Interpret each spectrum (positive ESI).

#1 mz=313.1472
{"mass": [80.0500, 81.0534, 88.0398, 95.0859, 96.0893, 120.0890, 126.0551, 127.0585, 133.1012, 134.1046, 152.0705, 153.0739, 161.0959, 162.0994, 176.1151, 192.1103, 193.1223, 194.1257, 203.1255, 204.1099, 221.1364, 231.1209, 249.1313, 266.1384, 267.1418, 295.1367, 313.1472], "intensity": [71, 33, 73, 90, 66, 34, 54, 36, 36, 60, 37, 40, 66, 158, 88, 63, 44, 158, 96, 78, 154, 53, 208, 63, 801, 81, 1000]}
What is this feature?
Ion formula probably C15H22NO6+. What was isolated is the M+1 isotope of that ion. RT = 203 s

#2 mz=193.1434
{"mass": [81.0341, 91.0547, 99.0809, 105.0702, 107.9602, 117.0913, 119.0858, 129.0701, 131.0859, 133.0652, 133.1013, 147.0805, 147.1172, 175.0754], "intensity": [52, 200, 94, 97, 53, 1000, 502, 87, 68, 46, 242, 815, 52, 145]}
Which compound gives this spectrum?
Likely formula C9H20O4 ([M+H]+, ion C9H21O4+). RT = 204 s

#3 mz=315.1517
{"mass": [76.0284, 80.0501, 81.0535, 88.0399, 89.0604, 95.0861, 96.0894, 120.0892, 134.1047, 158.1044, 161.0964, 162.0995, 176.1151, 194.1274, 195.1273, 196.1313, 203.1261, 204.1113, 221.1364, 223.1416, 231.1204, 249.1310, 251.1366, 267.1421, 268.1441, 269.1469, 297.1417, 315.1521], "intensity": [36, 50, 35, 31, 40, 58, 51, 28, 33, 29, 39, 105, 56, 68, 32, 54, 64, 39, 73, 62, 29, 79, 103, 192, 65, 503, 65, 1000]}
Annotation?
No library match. Formula: undetermined. Mass differences fit H2O to 297.1417, CH2O2 to 269.1469, CH2O2 + H2O to 251.1366. By mass alone: 95.0861 C7H11+, 89.0604 C4H9O2+, 88.0399 C3H6NO2+, 80.0501 C5H6N+. RT = 204 s

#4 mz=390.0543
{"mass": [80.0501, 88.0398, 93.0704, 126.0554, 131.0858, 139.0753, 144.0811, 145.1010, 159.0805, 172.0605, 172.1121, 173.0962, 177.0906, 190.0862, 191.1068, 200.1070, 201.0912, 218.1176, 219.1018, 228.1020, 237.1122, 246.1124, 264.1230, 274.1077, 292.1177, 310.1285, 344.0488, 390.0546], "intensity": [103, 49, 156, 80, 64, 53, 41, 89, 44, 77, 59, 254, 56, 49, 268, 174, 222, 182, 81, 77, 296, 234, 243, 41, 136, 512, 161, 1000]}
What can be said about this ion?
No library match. Formula: undetermined. Mass differences fit CH2O2 to 344.0488. By mass alone: 173.0962 C12H13O+, 172.1121 C12H14N+, 159.0805 C11H11O+, 144.0811 C10H10N+, 131.0858 C10H11+, 126.0554 C6H8NO2+, 93.0704 C7H9+, 88.0398 C3H6NO2+, 80.0501 C5H6N+. RT = 207 s

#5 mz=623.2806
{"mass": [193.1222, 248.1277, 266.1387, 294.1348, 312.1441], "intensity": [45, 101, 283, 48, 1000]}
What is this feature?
Ion formula probably C30H43N2O12+. This ion alone may not settle the call. RT = 208 s.
Peaks: 312.1441 C15H22NO6+; 294.1348 C15H20NO5+; 266.1387 C14H20NO4+; 193.1222 C12H17O2+

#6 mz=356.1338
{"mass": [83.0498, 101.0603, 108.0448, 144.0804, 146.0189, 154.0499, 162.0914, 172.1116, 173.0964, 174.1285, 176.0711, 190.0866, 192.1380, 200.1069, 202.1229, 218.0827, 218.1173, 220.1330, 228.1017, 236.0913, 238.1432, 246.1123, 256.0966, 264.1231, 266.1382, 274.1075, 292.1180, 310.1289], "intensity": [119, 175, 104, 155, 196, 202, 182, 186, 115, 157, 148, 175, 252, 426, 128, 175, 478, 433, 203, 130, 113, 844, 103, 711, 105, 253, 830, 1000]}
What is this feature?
Likely formula C16H21NO8 ([M+H]+, ion C16H22NO8+). RT = 208 s.
Peaks: 310.1289 C15H20NO6+ (loss of CH2O2); 292.1180 C15H18NO5+ (loss of CH2O2 + H2O); 274.1075 C15H16NO4+ (loss of CH6O4); 264.1231 C14H18NO4+ (loss of C2H4O4); 256.0966 C15H14NO3+ (loss of CH8O5); 246.1123 C14H16NO3+ (loss of C2H6O5); 228.1017 C14H14NO2+ (loss of C2H8O6); 220.1330 C13H18NO2+ (loss of C3H4O6); 218.1173 C13H16NO2+ (loss of C3H6O6); 218.0827 C12H12NO3+ (loss of C4H10O5); 202.1229 C13H16NO+ (loss of C3H6O7); 200.1069 C13H14NO+ (loss of C3H8O7); 192.1380 C12H18NO+ (loss of C4H4O7); 190.0866 C11H12NO2+ (loss of C5H10O6); 176.0711 C10H10NO2+ (loss of C6H12O6); 174.1285 C12H16N+ (loss of C4H6O8); 173.0964 C12H13O+ (loss of C4H9NO7); 172.1116 C12H14N+ (loss of C4H8O8); 162.0914 C10H12NO+ (loss of C6H10O7); 154.0499 C7H8NO3+; 144.0804 C10H10N+; 108.0448 C6H6NO+; 101.0603 C5H9O2+; 83.0498 C5H7O+

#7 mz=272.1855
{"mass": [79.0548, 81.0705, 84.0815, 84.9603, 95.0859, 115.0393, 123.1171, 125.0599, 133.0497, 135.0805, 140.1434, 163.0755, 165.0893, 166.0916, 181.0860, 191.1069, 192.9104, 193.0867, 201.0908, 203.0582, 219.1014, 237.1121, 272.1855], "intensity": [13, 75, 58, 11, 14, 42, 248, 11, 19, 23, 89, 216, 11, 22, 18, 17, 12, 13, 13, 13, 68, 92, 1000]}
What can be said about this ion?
Ion formula probably C14H26NO4+. This spectrum alone may not be enough to confirm it. RT = 208 s.
Peaks: 272.1855 C14H26NO4+ (precursor); 191.1069 C12H15O2+ (loss of C2H11NO2); 140.1434 C9H18N+ (loss of C5H8O4); 135.0805 C9H11O+ (loss of C5H15NO3); 133.0497 C5H9O4+ (loss of C9H17N); 125.0599 C7H9O2+ (loss of C7H17NO2); 123.1171 C9H15+ (loss of C5H11NO4); 115.0393 C5H7O3+ (loss of C9H19NO); 95.0859 C7H11+ (loss of C7H15NO4); 84.0815 C5H10N+ (loss of C9H16O4); 81.0705 C6H9+ (loss of C8H17NO4); 79.0548 C6H7+ (loss of C8H19NO4)
Ranked candidates for C14H25NO4 [M+H]+: CC1(C)CC(OC(=O)CCCC(=O)O)CC(C)(C)N1 (18%); COC(=O)CCC(=O)OC1CC(C)(C)NC(C)(C)C1 (12%); CC(CC(=O)OC1CC(C)(C)NC(C)(C)C1)C(=O)O (3%); none of these (67%)

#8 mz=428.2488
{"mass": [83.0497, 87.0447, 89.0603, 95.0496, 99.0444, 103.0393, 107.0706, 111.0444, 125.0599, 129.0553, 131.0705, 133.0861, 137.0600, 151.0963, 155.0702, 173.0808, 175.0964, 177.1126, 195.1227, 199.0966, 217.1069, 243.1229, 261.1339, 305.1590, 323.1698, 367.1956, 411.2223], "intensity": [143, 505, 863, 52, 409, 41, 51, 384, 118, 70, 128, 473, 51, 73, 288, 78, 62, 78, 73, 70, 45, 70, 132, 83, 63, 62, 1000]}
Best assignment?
Likely formula C18H34O10 ([M+NH4]+, ion C18H38NO10+). RT = 212 s.
Peaks: 217.1069 C10H17O5+; 199.0966 C10H15O4+; 195.1227 C8H19O5+; 177.1126 C8H17O4+; 175.0964 C8H15O4+; 173.0808 C8H13O4+; 155.0702 C8H11O3+; 151.0963 C6H15O4+; 137.0600 C8H9O2+; 133.0861 C6H13O3+; 131.0705 C6H11O3+; 129.0553 C6H9O3+; 125.0599 C7H9O2+; 111.0444 C6H7O2+; 107.0706 C4H11O3+; 103.0393 C4H7O3+; 99.0444 C5H7O2+; 95.0496 C6H7O+; 89.0603 C4H9O2+; 87.0447 C4H7O2+; 83.0497 C5H7O+

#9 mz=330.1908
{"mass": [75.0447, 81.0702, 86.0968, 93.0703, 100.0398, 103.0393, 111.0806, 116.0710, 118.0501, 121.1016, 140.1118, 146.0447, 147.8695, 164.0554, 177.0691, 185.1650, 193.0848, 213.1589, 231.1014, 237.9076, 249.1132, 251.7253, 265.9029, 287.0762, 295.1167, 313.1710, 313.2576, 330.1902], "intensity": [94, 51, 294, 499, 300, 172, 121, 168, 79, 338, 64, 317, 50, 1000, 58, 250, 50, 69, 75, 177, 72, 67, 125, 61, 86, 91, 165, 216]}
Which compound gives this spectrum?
Ion formula probably C16H28NO6+. RT = 212 s.
Peaks: 330.1902 C16H28NO6+ (precursor); 249.1132 C14H17O4+ (loss of C2H11NO2); 231.1014 C14H15O3+ (loss of C2H13NO3); 164.0554 C5H10NO5+ (loss of C11H18O); 146.0447 C5H8NO4+ (loss of C11H20O2); 121.1016 C9H13+; 118.0501 C4H8NO3+; 116.0710 C5H10NO2+; 111.0806 C7H11O+; 103.0393 C4H7O3+; 100.0398 C4H6NO2+; 93.0703 C7H9+; 86.0968 C5H12N+; 81.0702 C6H9+; 75.0447 C3H7O2+

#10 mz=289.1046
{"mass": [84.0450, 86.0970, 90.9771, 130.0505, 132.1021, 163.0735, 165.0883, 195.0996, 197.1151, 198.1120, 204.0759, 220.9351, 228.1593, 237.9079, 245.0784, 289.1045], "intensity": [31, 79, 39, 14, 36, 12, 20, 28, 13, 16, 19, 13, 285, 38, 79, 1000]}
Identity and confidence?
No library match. Formula: undetermined. By mass alone: 132.1021 C6H14NO2+, 86.0970 C5H12N+, 84.0450 C4H6NO+. Possible markers: 86.0970 (leucine or isoleucine immonium). RT = 221 s

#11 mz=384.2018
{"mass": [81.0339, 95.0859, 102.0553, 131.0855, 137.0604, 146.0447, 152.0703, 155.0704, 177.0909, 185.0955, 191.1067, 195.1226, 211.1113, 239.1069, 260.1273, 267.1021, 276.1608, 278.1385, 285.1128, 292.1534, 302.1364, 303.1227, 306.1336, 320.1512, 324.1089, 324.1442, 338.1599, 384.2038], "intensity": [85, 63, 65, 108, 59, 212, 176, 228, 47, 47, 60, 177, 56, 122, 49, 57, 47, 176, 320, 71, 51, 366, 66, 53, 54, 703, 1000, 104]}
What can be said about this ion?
Likely formula C19H29NO7 ([M+H]+, ion C19H30NO7+). RT = 224 s.
Peaks: 384.2038 C19H30NO7+ (precursor); 338.1599 C17H24NO6+ (loss of C2H6O); 324.1442 C16H22NO6+ (loss of C3H8O); 306.1336 C16H20NO5+ (loss of C3H10O2); 303.1227 C17H19O5+ (loss of C2H11NO2); 285.1128 C17H17O4+ (loss of C2H13NO3); 276.1608 C16H22NO3+ (loss of C3H8O4); 267.1021 C17H15O3+ (loss of C2H15NO4); 239.1069 C16H15O2+ (loss of C3H15NO5); 195.1226 C8H19O5+ (loss of C11H11NO2); 191.1067 C12H15O2+ (loss of C7H15NO5); 177.0909 C11H13O2+; 155.0704 C8H11O3+; 152.0703 C8H10NO2+; 146.0447 C5H8NO4+; 137.0604 C8H9O2+; 131.0855 C10H11+; 102.0553 C4H8NO2+; 95.0859 C7H11+; 81.0339 C5H5O+

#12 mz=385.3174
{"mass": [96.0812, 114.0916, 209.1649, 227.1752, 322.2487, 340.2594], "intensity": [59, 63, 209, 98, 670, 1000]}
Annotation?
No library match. Formula: undetermined. Mass differences fit C2H7N to 340.2594. By mass alone: 114.0916 C6H12NO+, 96.0812 C6H10N+. RT = 226 s

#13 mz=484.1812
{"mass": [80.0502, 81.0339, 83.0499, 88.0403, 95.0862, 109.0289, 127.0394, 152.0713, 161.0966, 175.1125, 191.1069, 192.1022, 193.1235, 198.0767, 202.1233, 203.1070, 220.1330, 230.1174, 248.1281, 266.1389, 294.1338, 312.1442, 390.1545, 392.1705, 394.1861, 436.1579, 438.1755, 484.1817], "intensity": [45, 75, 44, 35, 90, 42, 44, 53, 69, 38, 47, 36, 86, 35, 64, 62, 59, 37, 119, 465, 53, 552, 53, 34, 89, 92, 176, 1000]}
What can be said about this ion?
Ion formula probably C22H30NO11+. RT = 231 s.
Peaks: 484.1817 C22H30NO11+ (precursor); 394.1861 C20H28NO7+ (loss of C2H2O4); 392.1705 C20H26NO7+ (loss of C2H4O4); 312.1442 C15H22NO6+ (loss of C7H8O5); 294.1338 C15H20NO5+ (loss of C7H10O6); 266.1389 C14H20NO4+; 248.1281 C14H18NO3+; 230.1174 C14H16NO2+; 220.1330 C13H18NO2+; 203.1070 C13H15O2+; 202.1233 C13H16NO+; 198.0767 C9H12NO4+; 193.1235 C12H17O2+; 192.1022 C11H14NO2+; 191.1069 C12H15O2+; 175.1125 C12H15O+; 161.0966 C11H13O+; 152.0713 C8H10NO2+; 127.0394 C6H7O3+; 109.0289 C6H5O2+; 95.0862 C7H11+; 88.0403 C3H6NO2+; 83.0499 C5H7O+; 81.0339 C5H5O+; 80.0502 C5H6N+

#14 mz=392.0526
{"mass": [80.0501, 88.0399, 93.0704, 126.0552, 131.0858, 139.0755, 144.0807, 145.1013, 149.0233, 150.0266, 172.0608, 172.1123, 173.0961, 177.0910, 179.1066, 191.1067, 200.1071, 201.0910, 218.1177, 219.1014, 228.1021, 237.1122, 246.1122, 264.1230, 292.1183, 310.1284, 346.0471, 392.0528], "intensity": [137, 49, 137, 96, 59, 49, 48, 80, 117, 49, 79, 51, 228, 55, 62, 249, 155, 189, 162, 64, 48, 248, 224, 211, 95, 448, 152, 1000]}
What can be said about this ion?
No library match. Formula: undetermined. Mass differences fit CH2O2 to 346.0471. By mass alone: 173.0961 C12H13O+, 172.1123 C12H14N+, 172.0608 C7H10NO4+, 145.1013 C11H13+, 144.0807 C10H10N+, 131.0858 C10H11+, 126.0552 C6H8NO2+, 93.0704 C7H9+, 88.0399 C3H6NO2+, 80.0501 C5H6N+. RT = 236 s

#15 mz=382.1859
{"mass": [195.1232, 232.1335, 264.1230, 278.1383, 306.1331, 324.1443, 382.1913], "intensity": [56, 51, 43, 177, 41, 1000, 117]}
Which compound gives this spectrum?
Ion formula probably C19H28NO7+. RT = 239 s.
Peaks: 382.1913 C19H28NO7+ (precursor); 324.1443 C16H22NO6+ (loss of C3H6O); 264.1230 C14H18NO4+ (loss of C5H10O3); 232.1335 C14H18NO2+ (loss of C5H10O5); 195.1232 C8H19O5+ (loss of C11H9NO2)

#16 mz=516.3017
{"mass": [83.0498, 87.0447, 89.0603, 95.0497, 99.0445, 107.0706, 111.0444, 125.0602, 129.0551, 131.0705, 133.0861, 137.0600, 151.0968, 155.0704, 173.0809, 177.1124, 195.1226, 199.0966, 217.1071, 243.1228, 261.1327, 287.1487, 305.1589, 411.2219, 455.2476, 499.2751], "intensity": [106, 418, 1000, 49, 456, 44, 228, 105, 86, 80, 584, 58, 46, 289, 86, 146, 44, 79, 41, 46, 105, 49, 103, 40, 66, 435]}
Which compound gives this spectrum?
Ion formula probably C22H46NO12+. RT = 240 s.
Peaks: 499.2751 C22H43O12+ (loss of NH3); 243.1228 C12H19O5+; 217.1071 C10H17O5+; 199.0966 C10H15O4+; 195.1226 C8H19O5+; 177.1124 C8H17O4+; 173.0809 C8H13O4+; 155.0704 C8H11O3+; 151.0968 C6H15O4+; 137.0600 C8H9O2+; 133.0861 C6H13O3+; 131.0705 C6H11O3+; 129.0551 C6H9O3+; 125.0602 C7H9O2+; 111.0444 C6H7O2+; 107.0706 C4H11O3+; 99.0445 C5H7O2+; 95.0497 C6H7O+; 89.0603 C4H9O2+; 87.0447 C4H7O2+; 83.0498 C5H7O+
Ranked candidates for C22H42O12 [M+NH4]+: OCCOCCOCCOCCOC1COC2C(OCCOCCOCCOCCO)COC12 (28%); O=C(CCCCC(=O)OCCOCCOCCOCCO)OCCOCCOCCOCCO (6%); OCCOCCOCCOCCOCCOC1COC2C(OCCOCCOCCO)COC12 (in silico) (3%); none of these (63%)

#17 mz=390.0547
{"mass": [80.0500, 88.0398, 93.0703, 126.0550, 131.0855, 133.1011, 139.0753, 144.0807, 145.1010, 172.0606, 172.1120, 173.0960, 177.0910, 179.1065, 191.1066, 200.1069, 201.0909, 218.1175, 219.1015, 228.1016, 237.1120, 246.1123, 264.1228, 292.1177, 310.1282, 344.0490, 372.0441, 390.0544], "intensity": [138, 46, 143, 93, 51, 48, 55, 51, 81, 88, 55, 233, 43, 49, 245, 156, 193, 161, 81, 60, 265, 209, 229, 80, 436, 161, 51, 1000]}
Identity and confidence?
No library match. Formula: undetermined. Mass differences fit H2O to 372.0441, CH2O2 to 344.0490. By mass alone: 144.0807 C10H10N+, 133.1011 C10H13+, 131.0855 C10H11+, 126.0550 C6H8NO2+, 93.0703 C7H9+, 88.0398 C3H6NO2+, 80.0500 C5H6N+. RT = 242 s

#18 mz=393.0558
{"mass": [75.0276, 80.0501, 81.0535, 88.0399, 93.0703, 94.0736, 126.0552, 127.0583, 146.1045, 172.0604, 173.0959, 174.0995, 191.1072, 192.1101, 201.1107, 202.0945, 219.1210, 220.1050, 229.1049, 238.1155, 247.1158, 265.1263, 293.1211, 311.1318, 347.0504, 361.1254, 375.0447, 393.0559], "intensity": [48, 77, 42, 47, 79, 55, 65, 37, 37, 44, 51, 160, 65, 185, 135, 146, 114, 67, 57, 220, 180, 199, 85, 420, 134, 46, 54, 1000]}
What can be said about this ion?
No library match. Formula: undetermined. Mass differences fit CH2O2 to 347.0504. By mass alone: 126.0552 C6H8NO2+, 93.0703 C7H9+, 88.0399 C3H6NO2+, 80.0501 C5H6N+. RT = 243 s

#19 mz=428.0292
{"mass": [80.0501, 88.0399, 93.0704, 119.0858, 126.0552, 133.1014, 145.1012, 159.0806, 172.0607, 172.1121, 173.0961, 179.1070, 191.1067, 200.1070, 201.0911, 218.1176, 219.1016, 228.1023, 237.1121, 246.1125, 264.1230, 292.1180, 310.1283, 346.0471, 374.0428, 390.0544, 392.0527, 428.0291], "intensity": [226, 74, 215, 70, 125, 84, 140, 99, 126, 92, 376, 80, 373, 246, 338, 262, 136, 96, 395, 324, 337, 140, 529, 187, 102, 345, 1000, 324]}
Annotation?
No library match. Formula: undetermined. Mass differences fit HCl to 392.0527. By mass alone: 173.0961 C12H13O+, 172.1121 C12H14N+, 172.0607 C7H10NO4+, 159.0806 C11H11O+, 145.1012 C11H13+, 133.1014 C10H13+, 126.0552 C6H8NO2+, 119.0858 C9H11+, 93.0704 C7H9+, 88.0399 C3H6NO2+, 80.0501 C5H6N+. RT = 249 s

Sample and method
Organism: Pseudo-nitzschia multiseries
Instrument: Q Exactive
Study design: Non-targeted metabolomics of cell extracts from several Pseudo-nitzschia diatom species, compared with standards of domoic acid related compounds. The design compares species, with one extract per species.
Run details: method: Q Exactive, positive mode, top5 DDA; extract: 20% methanol; material: cell extract
Study: Pseudonitzschia Cell Extracts 191228
